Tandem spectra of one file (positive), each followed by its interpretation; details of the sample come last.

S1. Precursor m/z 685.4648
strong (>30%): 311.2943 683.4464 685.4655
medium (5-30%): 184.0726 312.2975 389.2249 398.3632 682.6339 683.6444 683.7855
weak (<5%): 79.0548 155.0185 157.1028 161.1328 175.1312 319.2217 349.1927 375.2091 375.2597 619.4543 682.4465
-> Fragments with one fitting formula: 161.1328 C12H17+, 79.0548 C6H7+. Elutes at 543 s.

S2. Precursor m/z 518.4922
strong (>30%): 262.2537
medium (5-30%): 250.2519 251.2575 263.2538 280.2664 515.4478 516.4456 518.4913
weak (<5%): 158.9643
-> Tentatively the lipid Cer 34:2;O2 (C34H65NO3, [M+H-H2O]+). This ion alone may not settle the call. Elutes at 620 s.

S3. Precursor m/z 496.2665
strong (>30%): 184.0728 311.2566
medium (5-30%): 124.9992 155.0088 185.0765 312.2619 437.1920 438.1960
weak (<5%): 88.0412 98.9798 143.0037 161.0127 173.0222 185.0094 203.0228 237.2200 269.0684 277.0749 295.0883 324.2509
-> Losses from the precursor: C3H9N to 437.1920. Peaks explained: 437.1920 C19H34O9P+, 311.2566 C19H35O3+. Tentatively the lipid LPS 16:1 (C22H42NO9P, [M+H]+). Elutes at 353 s.

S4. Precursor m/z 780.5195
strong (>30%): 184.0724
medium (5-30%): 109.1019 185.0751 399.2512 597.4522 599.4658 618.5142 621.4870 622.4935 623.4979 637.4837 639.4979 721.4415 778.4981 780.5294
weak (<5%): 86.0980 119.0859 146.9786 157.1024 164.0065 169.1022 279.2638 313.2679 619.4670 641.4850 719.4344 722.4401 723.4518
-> Ion formula probably C43H75NO9P+. Elutes at 529 s.

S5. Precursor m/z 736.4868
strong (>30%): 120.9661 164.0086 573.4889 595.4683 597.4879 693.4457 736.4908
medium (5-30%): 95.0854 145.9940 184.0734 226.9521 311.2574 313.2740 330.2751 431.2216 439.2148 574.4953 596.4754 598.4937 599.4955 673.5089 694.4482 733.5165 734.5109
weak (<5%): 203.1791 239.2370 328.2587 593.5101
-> Losses from the precursor: C2H8NO4P to 595.4683. Composition C39H72NNaO8P+; not identified further. Class: Glycerophospholipids. A better scan would help confirm this. Elutes at 593 s.

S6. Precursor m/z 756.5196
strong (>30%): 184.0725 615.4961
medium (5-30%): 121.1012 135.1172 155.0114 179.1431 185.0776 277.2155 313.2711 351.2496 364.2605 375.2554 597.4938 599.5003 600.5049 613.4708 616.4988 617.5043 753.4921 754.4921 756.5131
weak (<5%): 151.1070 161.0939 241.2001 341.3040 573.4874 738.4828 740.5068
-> Fragments with one fitting formula: 135.1172 C10H15+, 121.1012 C9H13+. Elutes at 544 s.

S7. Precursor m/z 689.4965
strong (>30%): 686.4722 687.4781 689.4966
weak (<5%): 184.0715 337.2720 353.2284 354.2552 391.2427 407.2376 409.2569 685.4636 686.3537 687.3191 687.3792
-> Ion formula probably C39H70NaO8+. This spectrum alone may not be enough to confirm it. Elutes at 514 s.

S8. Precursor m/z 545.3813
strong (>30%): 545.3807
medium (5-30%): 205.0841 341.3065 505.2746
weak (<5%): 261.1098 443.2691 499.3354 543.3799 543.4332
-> Fragments: 341.3065 C21H41O3+, 205.0841 C10H14NaO3+. Ion formula probably C31H54NaO6+. Elutes at 561 s.

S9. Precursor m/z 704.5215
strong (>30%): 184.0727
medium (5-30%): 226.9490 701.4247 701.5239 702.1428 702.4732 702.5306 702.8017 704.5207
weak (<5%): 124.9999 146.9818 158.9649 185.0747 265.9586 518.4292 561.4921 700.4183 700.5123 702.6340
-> C38H75NO8P+; most likely C38H74NO8P as [M+H]+. No structure assigned. Elutes at 622 s.

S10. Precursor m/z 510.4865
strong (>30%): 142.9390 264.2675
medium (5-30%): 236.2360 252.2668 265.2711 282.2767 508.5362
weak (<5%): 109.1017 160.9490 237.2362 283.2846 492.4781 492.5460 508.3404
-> Ion formula probably C32H64NO3+. A better scan would help confirm this. Elutes at 616 s.

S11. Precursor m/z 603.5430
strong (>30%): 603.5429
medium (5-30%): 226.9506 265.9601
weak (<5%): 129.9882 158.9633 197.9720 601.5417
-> Reads as inorganic or metal-containing ion. Elutes at 669 s.

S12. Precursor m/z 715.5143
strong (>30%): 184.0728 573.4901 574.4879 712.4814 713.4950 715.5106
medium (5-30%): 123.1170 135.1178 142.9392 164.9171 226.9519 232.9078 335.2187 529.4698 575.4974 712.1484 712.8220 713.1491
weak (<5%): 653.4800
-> Ion formula probably C39H73NO8P+. The selected precursor is its M+1 isotope peak. Elutes at 607 s.

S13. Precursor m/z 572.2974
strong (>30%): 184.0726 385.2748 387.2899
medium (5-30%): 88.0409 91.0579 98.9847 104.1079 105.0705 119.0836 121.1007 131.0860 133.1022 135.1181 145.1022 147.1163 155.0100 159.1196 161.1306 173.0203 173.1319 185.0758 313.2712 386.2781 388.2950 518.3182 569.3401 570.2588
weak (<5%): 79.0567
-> Fragment formulas: 387.2899 C25H39O3+, 385.2748 C25H37O3+. Tentatively the lipid LPS 22:5 (C28H46NO9P, [M+H]+). Elutes at 377 s.

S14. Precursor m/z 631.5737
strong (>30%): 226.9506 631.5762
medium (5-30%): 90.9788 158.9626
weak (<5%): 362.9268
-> Reads as inorganic or metal-containing ion. Elutes at 726 s.

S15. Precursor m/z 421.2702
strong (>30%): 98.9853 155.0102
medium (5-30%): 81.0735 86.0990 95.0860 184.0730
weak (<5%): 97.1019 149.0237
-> Peaks explained: 155.0102 C3H8O5P+, 149.0237 C8H5O3+, 97.1019 C7H13+, 95.0860 C7H11+. Ion formula probably C21H42O6P+. Elutes at 489 s.
Possible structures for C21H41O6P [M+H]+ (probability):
- CPA(18:0/0:0), CCCCCCCCCCCCCCCCCC(=O)OCC1COP(=O)(O)O1, p=0.41
- not listed, p=0.59

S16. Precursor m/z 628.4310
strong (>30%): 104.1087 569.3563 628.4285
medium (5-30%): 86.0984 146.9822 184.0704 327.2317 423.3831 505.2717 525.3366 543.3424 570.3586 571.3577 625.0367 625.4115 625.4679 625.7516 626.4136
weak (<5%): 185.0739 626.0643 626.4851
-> Losses from the precursor: C3H9N to 569.3563. C32H64NNaO7P+; most likely C32H64NO7P as [M+Na]+. No structure assigned. Class: Glycerophospholipids. A better scan would help confirm this. Elutes at 508 s.

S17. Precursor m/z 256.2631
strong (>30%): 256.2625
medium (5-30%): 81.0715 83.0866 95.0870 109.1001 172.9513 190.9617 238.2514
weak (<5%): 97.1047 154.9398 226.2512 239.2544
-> Ion formula probably C16H34NO+. This spectrum alone may not be enough to confirm it. Elutes at 373 s.

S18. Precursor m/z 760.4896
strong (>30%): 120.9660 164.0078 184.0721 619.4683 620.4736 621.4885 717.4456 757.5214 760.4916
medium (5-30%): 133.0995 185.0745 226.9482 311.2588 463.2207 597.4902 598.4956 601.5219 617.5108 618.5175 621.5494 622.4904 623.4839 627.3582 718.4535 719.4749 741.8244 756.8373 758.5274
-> Losses from the precursor: C2H8NO4P to 619.4683. Composition C41H72NNaO8P+; not identified further. Elutes at 583 s.

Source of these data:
Organism or sample type: Mus musculus
Acquired on: impact
Preparation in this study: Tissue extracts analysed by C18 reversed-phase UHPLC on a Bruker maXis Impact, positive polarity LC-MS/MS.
This injection: material: cervix; method: C18 RP-UHPLC positive maXis Impact; treatment: Candida colonization
Keywords: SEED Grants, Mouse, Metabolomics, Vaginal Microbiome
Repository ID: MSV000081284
